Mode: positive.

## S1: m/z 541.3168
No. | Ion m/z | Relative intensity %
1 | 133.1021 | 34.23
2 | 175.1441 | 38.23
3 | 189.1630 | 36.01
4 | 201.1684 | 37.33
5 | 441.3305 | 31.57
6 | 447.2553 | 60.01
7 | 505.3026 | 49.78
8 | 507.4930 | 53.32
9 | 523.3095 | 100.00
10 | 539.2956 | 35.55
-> Best ion formula, uncertain: C32H45O7+. Observed at 289 s.

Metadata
Organism: Mus musculus
Mass spectrometer: Bruker impact HD (Q-TOF)
Preparation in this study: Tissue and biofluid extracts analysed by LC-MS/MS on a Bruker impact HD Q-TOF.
Treatment: poly(I:C) (maternal immune stimulation)
Time: embryonic day 17.5
Project: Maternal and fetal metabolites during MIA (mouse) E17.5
